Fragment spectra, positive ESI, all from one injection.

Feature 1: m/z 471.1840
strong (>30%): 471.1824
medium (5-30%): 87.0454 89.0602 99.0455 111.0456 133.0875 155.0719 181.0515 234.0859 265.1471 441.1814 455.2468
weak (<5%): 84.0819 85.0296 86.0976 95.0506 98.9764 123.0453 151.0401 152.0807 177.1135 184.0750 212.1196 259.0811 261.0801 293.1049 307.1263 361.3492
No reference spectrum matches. No formula scored well. Low-mass fragments fit 89.0602 C4H9O2+. Commonly read as 89.0602 (polyethylene glycol unit), though other structures fit. It comes off at 127 s.

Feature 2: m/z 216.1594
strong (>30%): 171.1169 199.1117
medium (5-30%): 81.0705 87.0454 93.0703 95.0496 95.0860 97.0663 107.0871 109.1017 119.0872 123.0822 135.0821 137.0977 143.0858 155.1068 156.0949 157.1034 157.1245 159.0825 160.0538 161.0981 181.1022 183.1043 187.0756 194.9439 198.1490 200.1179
Composition C11H22NO3+; not identified further. Much of the strong signal is not assigned to this ion. It comes off at 127 s.

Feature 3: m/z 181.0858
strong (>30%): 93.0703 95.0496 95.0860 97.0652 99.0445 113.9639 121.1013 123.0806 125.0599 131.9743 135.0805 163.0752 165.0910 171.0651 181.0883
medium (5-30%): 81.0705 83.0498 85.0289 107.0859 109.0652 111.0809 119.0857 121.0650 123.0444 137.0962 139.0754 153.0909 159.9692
Tentative composition C10H13O3+. Estimated probability 0.88. It comes off at 128 s.
Annotated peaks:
181.0883 C10H13O3+ precursor
163.0752 C10H11O2+ (loss of H2O)
153.0909 C9H13O2+ (loss of CO)
139.0754 C8H11O2+ (loss of C2H2O)
137.0962 C9H13O+ (loss of CO2)
135.0805 C9H11O+ (loss of CH2O2)
125.0599 C7H9O2+ (loss of C3H4O)
123.0806 C8H11O+ (loss of C2H2O2)
123.0444 C7H7O2+ (loss of C3H6O)
121.0650 C8H9O+ (loss of C2H4O2)
119.0857 C9H11+ (loss of CH2O3)
111.0809 C7H11O+ (loss of C3H2O2)
109.0652 C7H9O+ (loss of C3H4O2)
107.0859 C8H11+ (loss of C2H2O3)
99.0445 C5H7O2+ (loss of C5H6O)
97.0652 C6H9O+ (loss of C4H4O2)
95.0860 C7H11+ (loss of C3H2O3)
95.0496 C6H7O+ (loss of C4H6O2)
93.0703 C7H9+ (loss of C3H4O3)
85.0289 C4H5O2+ (loss of C6H8O)
83.0498 C5H7O+ (loss of C5H6O2)
81.0705 C6H9+

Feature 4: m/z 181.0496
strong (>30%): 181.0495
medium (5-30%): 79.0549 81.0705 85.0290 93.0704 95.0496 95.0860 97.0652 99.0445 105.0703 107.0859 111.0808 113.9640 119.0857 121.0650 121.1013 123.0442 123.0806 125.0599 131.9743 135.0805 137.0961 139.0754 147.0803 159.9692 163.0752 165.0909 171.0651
Composition C9H9O4+; not identified further. It comes off at 129 s.

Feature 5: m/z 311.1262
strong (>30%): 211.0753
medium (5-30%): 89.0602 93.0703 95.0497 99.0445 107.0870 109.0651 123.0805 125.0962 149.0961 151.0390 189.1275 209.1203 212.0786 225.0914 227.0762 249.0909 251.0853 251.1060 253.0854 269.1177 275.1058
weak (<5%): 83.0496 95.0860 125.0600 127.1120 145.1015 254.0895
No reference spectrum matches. No formula scored well. Low-mass fragments fit 125.0962 C8H13O+, 109.0651 C7H9O+, 99.0445 C5H7O2+, 95.0497 C6H7O+, 93.0703 C7H9+, 89.0602 C4H9O2+. It comes off at 129 s.

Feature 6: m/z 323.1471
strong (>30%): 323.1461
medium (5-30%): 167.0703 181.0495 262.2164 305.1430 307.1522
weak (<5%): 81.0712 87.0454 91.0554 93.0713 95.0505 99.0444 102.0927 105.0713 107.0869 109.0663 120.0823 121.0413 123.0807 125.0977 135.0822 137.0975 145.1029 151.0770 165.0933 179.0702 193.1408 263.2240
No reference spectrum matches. No formula scored well. Low-mass fragments fit 123.0807 C8H11O+, 99.0444 C5H7O2+. It comes off at 130 s.

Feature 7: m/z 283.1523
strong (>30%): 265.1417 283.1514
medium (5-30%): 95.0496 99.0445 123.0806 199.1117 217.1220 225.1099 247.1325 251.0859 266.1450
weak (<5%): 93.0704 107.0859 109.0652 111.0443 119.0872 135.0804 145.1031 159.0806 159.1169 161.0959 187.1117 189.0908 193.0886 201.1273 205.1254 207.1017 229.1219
C13H24NaO5+; most likely C13H24O5 as [M+Na]+. No structure assigned. A better scan would help confirm this. Estimated probability 0.75. It comes off at 130 s.
Annotated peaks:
283.1514 C13H24NaO5+ precursor
265.1417 C13H22NaO4+ (loss of H2O)
225.1099 C10H18NaO4+ (loss of C3H6O)
187.1117 C13H15O+ (loss of H9NaO4)
161.0959 C11H13O+
159.1169 C12H15+
159.0806 C11H11O+
135.0804 C9H11O+
123.0806 C8H11O+
111.0443 C6H7O2+
109.0652 C7H9O+
107.0859 C8H11+
99.0445 C5H7O2+
95.0496 C6H7O+
93.0704 C7H9+

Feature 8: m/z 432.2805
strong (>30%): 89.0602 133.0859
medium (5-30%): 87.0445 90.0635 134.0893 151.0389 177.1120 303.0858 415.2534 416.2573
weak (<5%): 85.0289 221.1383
Likely Nonaethylene glycol, OCCOCCOCCOCCOCCOCCOCCOCCOCCO (C18H38O10, [M+NH4]+). Class: Organooxygen compounds. Estimated probability 0.87. It comes off at 131 s.
Annotated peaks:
415.2534 C18H39O10+ (loss of NH3)
221.1383 C10H21O5+ (*CCOCCOCCOCCOCCO)
177.1120 C8H17O4+ (*CCOCCOCCOCCO)
151.0389 C8H7O3+
133.0859 C6H13O3+ (*CCOCCOCCO)
89.0602 C4H9O2+ (*CCOCCO)
87.0445 C4H7O2+
85.0289 C4H5O2+
Structure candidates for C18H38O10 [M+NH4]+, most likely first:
Nonaethylene glycol, OCCOCCOCCOCCOCCOCCOCCOCCOCCO 0.87
none of these 0.13

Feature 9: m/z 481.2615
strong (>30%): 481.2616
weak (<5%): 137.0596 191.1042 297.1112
Likely decaethylene glycol, OCCOCCOCCOCCOCCOCCOCCOCCOCCOCCO (C20H42O11, [M+Na]+). Class: Organooxygen compounds. This ion alone may not settle the call. Estimated probability 0.85. It comes off at 134 s.
Annotated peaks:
481.2616 C20H42NaO11+ precursor
137.0596 C8H9O2+

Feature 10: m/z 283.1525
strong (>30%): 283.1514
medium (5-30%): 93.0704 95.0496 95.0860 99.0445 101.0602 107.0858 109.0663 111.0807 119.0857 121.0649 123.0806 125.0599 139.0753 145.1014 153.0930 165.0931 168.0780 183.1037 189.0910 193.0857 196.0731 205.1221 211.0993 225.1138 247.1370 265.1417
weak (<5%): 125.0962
C13H24NaO5+; most likely C13H24O5 as [M+Na]+. No structure assigned. Estimated probability 0.81. It comes off at 136 s.
Annotated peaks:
283.1514 C13H24NaO5+ precursor
265.1417 C13H22NaO4+ (loss of H2O)
205.1221 C13H17O2+ (loss of H7NaO3)
145.1014 C11H13+
139.0753 C8H11O2+
125.0962 C8H13O+
125.0599 C7H9O2+
123.0806 C8H11O+
121.0649 C8H9O+
119.0857 C9H11+
111.0807 C7H11O+
107.0858 C8H11+
101.0602 C5H9O2+
99.0445 C5H7O2+
95.0860 C7H11+
95.0496 C6H7O+
93.0704 C7H9+

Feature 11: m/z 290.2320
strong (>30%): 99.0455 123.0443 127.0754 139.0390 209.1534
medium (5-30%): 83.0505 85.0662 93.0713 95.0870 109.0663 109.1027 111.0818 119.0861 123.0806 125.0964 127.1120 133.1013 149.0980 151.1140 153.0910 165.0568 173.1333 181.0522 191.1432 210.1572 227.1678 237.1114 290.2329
Tentative composition C15H32NO4+. A better scan would help confirm this. It comes off at 137 s.

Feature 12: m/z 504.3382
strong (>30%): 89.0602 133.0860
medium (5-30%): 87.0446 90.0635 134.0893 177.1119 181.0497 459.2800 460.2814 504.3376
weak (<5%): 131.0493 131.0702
[M+NH4]+ of C22H46O11; best candidate, uncertain: CCOCCOCCOCCOCCOCCOCCOCCOCCOCCOCCO. Estimated probability 0.63. It comes off at 138 s.
Annotated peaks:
504.3376 C22H50NO11+ precursor
459.2800 C20H43O11+ (loss of C2H7N)
181.0497 C9H9O4+
177.1119 C8H17O4+
133.0860 C6H13O3+
131.0702 C6H11O3+
131.0493 C9H7O+
89.0602 C4H9O2+
87.0446 C4H7O2+
Structure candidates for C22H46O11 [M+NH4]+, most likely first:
CCOCCOCCOCCOCCOCCOCCOCCOCCOCCOCCO 0.63
OCCOCCOCCOCCOCCCCOCCOCCOCCOCCOCCO 0.03
none of these 0.34

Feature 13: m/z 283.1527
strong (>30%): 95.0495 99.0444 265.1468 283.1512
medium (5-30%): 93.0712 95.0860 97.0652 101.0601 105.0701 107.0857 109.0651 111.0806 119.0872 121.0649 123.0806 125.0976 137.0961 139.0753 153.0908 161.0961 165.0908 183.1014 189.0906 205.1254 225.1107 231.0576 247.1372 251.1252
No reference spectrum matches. No formula scored well. Mass differences fit C6H10O4 to 137.0961. Low-mass fragments fit 123.0806 C8H11O+, 111.0806 C7H11O+, 109.0651 C7H9O+, 107.0857 C8H11+, 105.0701 C8H9+, 101.0601 C5H9O2+, 99.0444 C5H7O2+, 97.0652 C6H9O+, 95.0860 C7H11+, 95.0495 C6H7O+. It comes off at 141 s.

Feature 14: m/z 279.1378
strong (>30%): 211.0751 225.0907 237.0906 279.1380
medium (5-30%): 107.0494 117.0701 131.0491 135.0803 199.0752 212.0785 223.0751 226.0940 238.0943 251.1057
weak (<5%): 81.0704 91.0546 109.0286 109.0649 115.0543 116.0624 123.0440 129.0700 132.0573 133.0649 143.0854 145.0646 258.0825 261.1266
C19H19O2+; most likely C19H18O2 as [M+H]+. No structure assigned. Estimated probability 0.90. It comes off at 143 s.
Annotated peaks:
279.1380 C19H19O2+ precursor
237.0906 C16H13O2+ (loss of C3H6)
225.0907 C15H13O2+ (loss of C4H6)
223.0751 C15H11O2+ (loss of C4H8)
211.0751 C14H11O2+ (loss of C5H8)
199.0752 C13H11O2+ (loss of C6H8)
145.0646 C10H9O+
143.0854 C11H11+
135.0803 C9H11O+
133.0649 C9H9O+
131.0491 C9H7O+
129.0700 C10H9+
123.0440 C7H7O2+
117.0701 C9H9+
115.0543 C9H7+
109.0649 C7H9O+
109.0286 C6H5O2+
107.0494 C7H7O+
91.0546 C7H7+
81.0704 C6H9+
Structure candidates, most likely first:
Oc1ccc2cc1Oc1ccc(cc1)CCC=CC=CC2 as [M+H]+ 0.30
Oc1ccc2cc1Oc1ccc(cc1)CCC=CC(O)CC2 as [M+H-H2O]+ 0.05
none of these 0.65

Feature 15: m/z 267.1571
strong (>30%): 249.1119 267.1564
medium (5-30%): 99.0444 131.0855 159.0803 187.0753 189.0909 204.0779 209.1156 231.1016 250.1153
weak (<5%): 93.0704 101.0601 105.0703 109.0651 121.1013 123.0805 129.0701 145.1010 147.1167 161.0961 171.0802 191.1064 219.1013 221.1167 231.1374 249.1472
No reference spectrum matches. No formula scored well. Low-mass fragments fit 145.1010 C11H13+, 101.0601 C5H9O2+, 99.0444 C5H7O2+. It comes off at 143 s.

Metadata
Source given for the study: Bike
Mass spectrometer: Q Exactive
Preparation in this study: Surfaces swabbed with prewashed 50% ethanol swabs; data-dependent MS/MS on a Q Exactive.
Study design: The design has no defined comparison groups, and sample sites are only known from plate positions.
Sample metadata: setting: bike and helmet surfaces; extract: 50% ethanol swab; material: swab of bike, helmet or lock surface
Title: Wide MS Course Human Habitat Group 1
